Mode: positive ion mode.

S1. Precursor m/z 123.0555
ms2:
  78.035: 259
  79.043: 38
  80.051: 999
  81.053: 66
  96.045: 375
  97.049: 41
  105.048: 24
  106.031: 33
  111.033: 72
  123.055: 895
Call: Best ion formula, uncertain: C6H7N2O+. The call may need more than this one scan. Elutes at 0.3 min.

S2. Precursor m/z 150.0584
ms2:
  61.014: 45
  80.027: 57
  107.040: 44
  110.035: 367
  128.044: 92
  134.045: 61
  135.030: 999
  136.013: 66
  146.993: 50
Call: The ion is C5H12NO2S+. A better scan would help confirm this. Some main peaks are unassigned, so the spectrum may be mixed. Elutes at 0.3 min.

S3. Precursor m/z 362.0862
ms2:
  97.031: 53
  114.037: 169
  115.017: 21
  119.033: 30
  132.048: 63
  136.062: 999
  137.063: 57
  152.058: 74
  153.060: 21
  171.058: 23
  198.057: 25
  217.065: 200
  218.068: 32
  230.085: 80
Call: Likely formula C11H16N5O7P ([M+H]+, ion C11H17N5O7P+). A better scan would help confirm this. Confidence 0.91. Elutes at 0.3 min.
Ranked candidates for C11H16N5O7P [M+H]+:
  COP(=O)(O)OCC1OC(n2cnc3c(N)ncnc32)C(O)C1O, p=0.10
  something else, p=0.90

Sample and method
Organism or sample type: Mus musculus
Mass spectrometer: impact
Preparation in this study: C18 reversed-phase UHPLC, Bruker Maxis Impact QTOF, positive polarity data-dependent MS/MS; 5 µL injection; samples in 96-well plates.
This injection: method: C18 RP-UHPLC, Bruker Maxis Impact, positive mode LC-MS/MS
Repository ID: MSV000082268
